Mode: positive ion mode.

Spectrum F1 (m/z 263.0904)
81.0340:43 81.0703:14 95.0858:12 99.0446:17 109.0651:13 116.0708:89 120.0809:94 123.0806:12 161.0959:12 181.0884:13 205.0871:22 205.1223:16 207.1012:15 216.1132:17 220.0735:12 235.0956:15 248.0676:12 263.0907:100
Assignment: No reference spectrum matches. No confident formula. Neutral losses: CO to 235.0956. Fragments with one fitting formula: 120.0809 C8H10N+, 116.0708 C5H10NO2+, 109.0651 C7H9O+, 99.0446 C5H7O2+, 95.0858 C7H11+, 81.0703 C6H9+, 81.0340 C5H5O+. Commonly read as 120.0809 (phenylalanine immonium), though other structures fit. Retention time: 112 s.

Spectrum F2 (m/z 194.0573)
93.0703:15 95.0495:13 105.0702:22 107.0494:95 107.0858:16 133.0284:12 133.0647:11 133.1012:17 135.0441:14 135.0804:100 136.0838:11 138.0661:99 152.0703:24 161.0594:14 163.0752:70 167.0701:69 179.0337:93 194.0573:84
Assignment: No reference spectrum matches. No confident formula. Fragments with one fitting formula: 138.0661 C6H8N3O+, 95.0495 C6H7O+. Retention time: 111 s.

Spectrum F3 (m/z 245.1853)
85.0290:6[C4H5O2+] 85.0402:10[C3H5N2O+] 86.0242:10[C3H4NO2+] 86.0969:100[C5H12N+] 87.1001:6 132.0291:28 132.1019:4[C6H14NO2+] 245.1856:6[precursor]
Assignment: Tentatively Leucylleucine, CC(C)CC(N)C(=O)NC(CC(C)C)C(=O)O or a related isomer (C12H24N2O3, [M+H]+). Class: Carboxylic acids and derivatives. Estimated probability 0.53. Retention time: 107 s.
Ranked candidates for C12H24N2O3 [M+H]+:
Leucylleucine, CC(C)CC(N)C(=O)NC(CC(C)C)C(=O)O: 0.53
H-Leu-Ile-OH, CCC(C)C(NC(=O)C(N)CC(C)C)C(=O)O: 0.05
H-Ile-Leu-OH, CCC(C)C(N)C(=O)NC(CC(C)C)C(=O)O: 0.04
Isoleucylisoleucine, CCC(C)C(N)C(=O)NC(C(=O)O)C(C)CC: 0.03
none of these: 0.35

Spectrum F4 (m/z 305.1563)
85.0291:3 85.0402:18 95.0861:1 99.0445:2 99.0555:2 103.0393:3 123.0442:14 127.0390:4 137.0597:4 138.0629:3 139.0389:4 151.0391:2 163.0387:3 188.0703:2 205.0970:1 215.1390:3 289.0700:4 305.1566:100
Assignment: Tentative composition C12H26NaO7+. This ion alone may not settle the call. Retention time: 107 s.

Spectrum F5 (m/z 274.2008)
85.0409:13 95.0495:46[C6H7O+] 95.0860:14[C7H11+] 99.0444:41[C5H7O2+] 109.0650:20[C7H9O+] 111.0807:14[C7H11O+] 116.0344:19 123.0807:11 135.0804:14[C9H11O+] 151.1136:15 153.0909:100 154.0943:13 162.0395:14 169.1223:22[C10H17O2+] 211.1326:95[C12H19O3+] 212.1373:12 228.1590:17[C12H22NO3+] 274.2043:18[precursor]
Assignment: Tentative composition C14H28NO4+. Estimated probability 0.69. Retention time: 114 s.

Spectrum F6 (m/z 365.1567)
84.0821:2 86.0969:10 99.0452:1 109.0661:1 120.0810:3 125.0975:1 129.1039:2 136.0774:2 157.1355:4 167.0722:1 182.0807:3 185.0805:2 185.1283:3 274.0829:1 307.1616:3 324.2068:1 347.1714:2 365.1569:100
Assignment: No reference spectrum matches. No confident formula. Fragments with one fitting formula: 120.0810 C8H10N+, 86.0969 C5H12N+. Commonly read as 120.0810 (phenylalanine immonium), 86.0969 (leucine or isoleucine immonium), though other structures fit. Retention time: 115 s.

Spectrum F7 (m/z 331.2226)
86.0969:30[C5H12N+] 116.0708:19[C5H10NO2+] 118.0865:9[C5H12NO2+] 123.0442:8[C7H7O2+] 128.1071:9[C7H14NO+] 137.0599:4[C8H9O2+] 143.1178:32[C7H15N2O+] 162.0760:26[C6H12NO4+] 167.0701:5[C9H11O3+] 169.0494:18[C8H9O4+] 171.1130:6[C8H15N2O2+] 173.1284:18[C8H17N2O2+] 189.1123:5[C9H17O4+] 201.1232:18[C9H17N2O3+] 228.1593:100[C12H22NO3+] 229.1624:18 230.1391:5[C11H20NO4+] 233.1494:14[C10H21N2O4+]
Assignment: Tentative composition C16H31N2O5+. This spectrum alone may not be enough to confirm it. Estimated probability 0.59. Retention time: 119 s.
Ranked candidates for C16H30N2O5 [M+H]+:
NC(CCCCNC(=O)CCCCCCCCC(=O)O)C(=O)O (in silico): 0.06
NCCCCC(NC(=O)CCCCCCCCC(=O)O)C(=O)O (in silico): 0.04
none of these: 0.90

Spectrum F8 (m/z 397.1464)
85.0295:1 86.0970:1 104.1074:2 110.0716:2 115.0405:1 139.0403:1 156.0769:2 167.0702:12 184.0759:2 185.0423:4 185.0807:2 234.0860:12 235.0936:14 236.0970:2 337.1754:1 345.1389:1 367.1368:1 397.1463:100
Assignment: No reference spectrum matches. No confident formula. Neutral losses: CH2O to 367.1368, C6H10O5 to 235.0936. Fragments with one fitting formula: 104.1074 C5H14NO+, 86.0970 C5H12N+. Retention time: 109 s.

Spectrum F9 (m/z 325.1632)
89.0602:27[C4H9O2+] 95.0497:3[C6H7O+] 97.0400:3 99.0444:4[C5H7O2+] 109.0650:4[C7H9O+] 116.0708:4 121.0399:3 123.0806:4 133.0860:17[C6H13O3+] 135.0804:2[C9H11O+] 165.0905:3[C10H13O2+] 177.1125:3[C8H17O4+] 265.1460:3 267.1204:3[C12H20NaO5+] 280.1656:9 307.1539:11 308.1577:2 325.1621:100[precursor]
Assignment: Tentative composition C15H26NaO6+. Estimated probability 0.56. Retention time: 118 s.

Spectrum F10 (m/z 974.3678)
97.0288:5[C5H5O2+] 115.0391:8[C5H7O3+] 133.0495:6[C5H9O4+] 153.0544:10[C8H9O3+] 167.0701:4[C9H11O3+] 185.0806:100[C9H13O4+] 186.0841:10 194.0574:6 197.0807:7[C10H13O4+] 209.0806:21[C11H13O4+] 227.0911:15[C11H15O5+] 251.0909:5[C13H15O5+] 263.0910:5[C14H15O5+] 281.1014:16[C14H17O6+] 299.1121:5[C14H19O7+] 317.1226:6[C14H21O8+] 347.1325:4[C15H23O9+] 498.1492:6[C36H20NO2+]
Assignment: Tentative composition C40H64NO26+. Estimated probability 0.67. Retention time: 112 s.

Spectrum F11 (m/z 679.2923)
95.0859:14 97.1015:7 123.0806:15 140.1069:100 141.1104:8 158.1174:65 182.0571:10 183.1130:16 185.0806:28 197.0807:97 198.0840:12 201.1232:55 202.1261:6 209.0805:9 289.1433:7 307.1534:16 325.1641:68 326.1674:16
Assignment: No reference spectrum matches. Ranked ion formulas (unconfirmed): C29H47N2O16+ (92% of fragment height). Fragments with one fitting formula: 97.1015 C7H13+, 95.0859 C7H11+. Retention time: 107 s.

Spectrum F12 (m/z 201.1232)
81.0704:6[C6H9+] 95.0859:37[C7H11+] 97.0651:5[C6H9O+] 97.1015:18[C7H13+] 99.0807:4[C6H11O+] 112.1122:4[C7H14N+] 122.0965:5[C8H12N+] 123.0805:19 140.1068:100[C8H14NO+] 141.1103:11 156.1381:75 158.1174:26[C8H16NO2+]
Assignment: Tentative composition C9H17N2O3+. This scan alone may not settle the call. Estimated probability 0.84. Retention time: 104 s.

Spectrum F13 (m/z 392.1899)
85.0290:5[C4H5O2+] 107.0494:12[C7H7O+] 135.0804:7[C9H11O+] 149.0233:72[C8H5O3+] 150.0267:10 163.0752:38[C10H11O2+] 164.0788:4 167.0340:8[C8H7O4+] 167.0702:65[C9H11O3+] 168.0735:8 195.1014:36[C11H15O3+] 196.1048:5 213.1120:100[C11H17O4+] 214.1152:15
Assignment: Tentatively Dihydrosyringin, COc1cc(CCCO)cc(OC)c1OC1OC(CO)C(O)C(O)C1O or a related isomer (C17H26O9, [M+NH4]+). Class: Organooxygen compounds. Estimated probability 0.62. Retention time: 109 s.
Ranked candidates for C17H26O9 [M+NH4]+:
Dihydrosyringin, COc1cc(CCCO)cc(OC)c1OC1OC(CO)C(O)C(O)C1O: 0.62
none of these: 0.38

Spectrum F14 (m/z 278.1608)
85.0403:3 87.0446:3[C4H7O2+] 95.0495:3[C6H7O+] 95.0860:6[C7H11+] 99.0444:3[C5H7O2+] 109.0649:3[C7H9O+] 121.1012:2[C9H13+] 123.0806:3 136.0618:22 139.1114:4[C9H15O+] 149.0234:7[C8H5O3+] 149.0961:3[C10H13O+] 164.0570:3 178.0729:3 237.1023:2 260.1501:13[C12H22NO5+] 261.1562:3 278.1609:100[precursor]
Assignment: Tentative composition C12H24NO6+. This ion alone may not settle the call. Estimated probability 0.59. Retention time: 119 s.

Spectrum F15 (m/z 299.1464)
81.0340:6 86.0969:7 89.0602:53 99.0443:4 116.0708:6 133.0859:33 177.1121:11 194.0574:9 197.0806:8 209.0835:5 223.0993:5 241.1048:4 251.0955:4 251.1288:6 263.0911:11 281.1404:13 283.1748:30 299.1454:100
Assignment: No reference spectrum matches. No confident formula. Fragments with one fitting formula: 116.0708 C5H10NO2+, 99.0443 C5H7O2+, 89.0602 C4H9O2+, 86.0969 C5H12N+, 81.0340 C5H5O+. Commonly read as 89.0602 (polyethylene glycol unit), though other structures fit. Retention time: 102 s.

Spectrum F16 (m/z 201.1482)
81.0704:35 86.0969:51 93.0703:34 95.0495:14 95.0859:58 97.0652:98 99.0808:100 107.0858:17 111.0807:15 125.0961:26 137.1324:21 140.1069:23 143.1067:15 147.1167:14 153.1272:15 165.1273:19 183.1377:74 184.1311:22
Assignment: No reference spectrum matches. No confident formula. Neutral losses: H2O to 183.1377, 2 H2O to 165.1273, 3 H2O to 147.1167, CH2O2 + H2O to 137.1324. Fragments with one fitting formula: 137.1324 C10H17+, 111.0807 C7H11O+, 99.0808 C6H11O+, 97.0652 C6H9O+, 95.0859 C7H11+, 81.0704 C6H9+. Retention time: 117 s.

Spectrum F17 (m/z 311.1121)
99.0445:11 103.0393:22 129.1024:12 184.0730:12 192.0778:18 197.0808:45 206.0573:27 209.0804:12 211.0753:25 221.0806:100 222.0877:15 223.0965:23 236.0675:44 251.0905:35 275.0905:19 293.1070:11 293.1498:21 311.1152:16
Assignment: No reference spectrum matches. Ranked ion formulas (unconfirmed): C15H19O7+ (84% of fragment height). The first would be C15H18O7 as [M+H]+. Assuming C15H19O7+: peaks explained: 275.0905 C15H15O5+, 251.0905 C13H15O5+, 223.0965 C12H15O4+, 221.0806 C12H13O4+, 211.0753 C14H11O2+, 209.0804 C11H13O4+, 197.0808 C10H13O4+, 103.0393 C4H7O3+, 99.0445 C5H7O2+. Neutral losses: 2 H2O to 275.0905, C2H4O2 to 251.0905. Retention time: 109 s.

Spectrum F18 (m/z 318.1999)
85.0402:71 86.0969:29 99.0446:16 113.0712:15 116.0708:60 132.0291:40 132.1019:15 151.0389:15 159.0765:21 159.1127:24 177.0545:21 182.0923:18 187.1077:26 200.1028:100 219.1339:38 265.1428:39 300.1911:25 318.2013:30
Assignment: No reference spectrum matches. No confident formula. Fragments with one fitting formula: 116.0708 C5H10NO2+, 113.0712 C5H9N2O+, 99.0446 C5H7O2+, 86.0969 C5H12N+, 85.0402 C3H5N2O+. Commonly read as 86.0969 (leucine or isoleucine immonium), though other structures fit. Retention time: 117 s.

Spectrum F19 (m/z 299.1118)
81.0340:18[C5H5O+] 89.0602:62[C4H9O2+] 133.0859:37[C6H13O3+] 182.0573:19[C9H10O4+•] 192.0779:30[C11H12O3+•] 194.0573:100[C10H10O4+•] 197.0807:47[C10H13O4+] 209.0807:50[C11H13O4+] 220.0729:18[C12H12O4+•] 223.0961:25[C12H15O4+] 235.0962:24[C13H15O4+] 236.0676:17[C12H12O5+•] 239.1286:16 251.0912:47[C13H15O5+] 263.0911:46[C14H15O5+] 281.1059:17 283.1749:35 299.1145:41[precursor]
Assignment: Likely formula C14H18O7 ([M+H]+, ion C14H19O7+). Estimated probability 0.81. Retention time: 106 s.

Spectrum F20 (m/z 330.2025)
85.0401:25[C3H5N2O+] 86.0969:14[C5H12N+] 89.0602:30[C4H9O2+] 90.0635:11 116.0708:45[C5H10NO2+] 120.0810:9[C8H10N+] 133.0861:12[C6H13O3+] 137.0707:17[C7H9N2O+] 154.1226:10[C9H16NO+] 155.1065:11[C9H15O2+] 173.1282:10[C8H17N2O2+] 182.0926:19[C8H12N3O2+] 185.0806:11[C9H13O4+] 200.1028:100[C8H14N3O3+] 201.1059:9 215.1388:22[C10H19N2O3+] 312.1907:14[C15H26N3O4+] 330.2021:64[precursor]
Assignment: Tentative composition C15H28N3O5+. This scan alone may not settle the call. Estimated probability 0.72. Retention time: 111 s.

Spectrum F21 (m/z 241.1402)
95.0495:6[C6H7O+] 95.0859:3[C7H11+] 97.0652:3[C6H9O+] 99.0444:8[C5H7O2+] 107.0857:3[C8H11+] 109.0651:8[C7H9O+] 123.0807:6 125.0961:3[C8H13O+] 137.0960:3[C9H13O+] 139.0751:3[C8H11O2+] 149.0959:5[C10H13O+] 165.0907:4 167.1066:3[C10H15O2+] 181.0835:38[C8H14NaO3+] 182.0871:4 183.1015:3 207.1375:4 241.1407:100[precursor]
Assignment: Tentative composition C11H22NaO4+. Estimated probability 0.59. Retention time: 104 s.

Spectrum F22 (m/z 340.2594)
86.0970:8[C5H12N+] 95.0498:5[C6H7O+] 96.0812:26[C6H10N+] 109.0663:5 113.1076:9[C6H13N2+] 114.0915:27[C6H12NO+] 116.0710:5[C5H10NO2+] 123.0808:5 135.0811:4[C9H11O+] 209.1646:59[C12H21N2O+] 210.1678:8 226.1910:6[C12H24N3O+] 227.1752:26[C12H23N2O2+] 228.1820:4 322.2125:6 322.2484:100[C18H32N3O2+] 323.2515:26 340.2589:100[precursor]
Assignment: Tentatively O=C1CCCCCNC(=O)CCCCCNC(=O)CCCCCN1 (C18H33N3O3, [M+H]+). Estimated probability 0.51. Retention time: 119 s.
Ranked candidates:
O=C1CCCCCNC(=O)CCCCCNC(=O)CCCCCN1 as [M+H]+: 0.51
6-[6-(6-aminohexanoylamino)hexanoylamino]hexanoic acid, NCCCCCC(=O)NCCCCCC(=O)NCCCCCC(=O)O as [M+H-H2O]+: 0.04
none of these: 0.45

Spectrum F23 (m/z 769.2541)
123.0441:48[C7H7O2+] 139.0389:100[C7H7O3+] 140.0422:8 147.0439:13[C9H7O2+] 151.0388:4[C8H7O3+] 153.0546:5[C8H9O3+] 165.0545:23[C9H9O3+] 185.0806:40[C9H13O4+] 186.0840:4 207.0650:7[C11H11O4+] 291.0858:43[C15H15O6+] 292.0892:8
Assignment: Tentative composition C35H45O19+. Estimated probability 0.67. Retention time: 106 s.

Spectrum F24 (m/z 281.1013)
81.0340:75[C5H5O+] 89.0602:29[C4H9O2+] 126.0526:12 133.0859:17[C6H13O3+] 191.0699:20[C11H11O3+] 204.0778:23[C12H12O3+•] 206.0569:15[C11H10O4+•] 209.0804:17[C11H13O4+] 219.0653:14[C12H11O4+] 220.0726:20[C12H12O4+•] 221.0803:51[C12H13O4+] 223.0996:15 223.1776:12 235.0959:22[C13H15O4+] 263.0955:100 264.0945:21 265.1414:12 281.1054:47
Assignment: Likely formula C14H16O6 ([M+H]+, ion C14H17O6+). Estimated probability 0.84. Retention time: 105 s.

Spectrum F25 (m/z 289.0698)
123.0441:61[C7H7O2+] 139.0388:100[C7H7O3+] 147.0439:17[C9H7O2+] 151.0388:4[C8H7O3+] 161.0595:4[C10H9O2+] 163.0388:5[C9H7O3+] 165.0545:18[C9H9O3+] 207.0650:10[C11H11O4+]
Assignment: Likely formula C15H12O6 ([M+H]+, ion C15H13O6+). Estimated probability 0.80. Retention time: 108 s.
Ranked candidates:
O=C1C=CC(C2Oc3cc(O)cc(O)c3CC2O)=CC1=O as [M+H]+: 0.18
Epigallocatechin, Oc1cc(O)c2c(c1)OC(c1cc(O)c(O)c(O)c1)C(O)C2 as [M+H-H2O]+: 0.05
Oc1ccc2c(c1)OC1c3c(O)cc(O)cc3OC2C1O as [M+H]+: 0.03
none of these: 0.74

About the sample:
Listed for the study as a whole: Homo sapiens, environmental samples
Acquired on: Orbitrap (Q-Exactive)
Study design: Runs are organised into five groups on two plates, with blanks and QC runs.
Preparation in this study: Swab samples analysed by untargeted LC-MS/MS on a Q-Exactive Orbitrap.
Material: swab
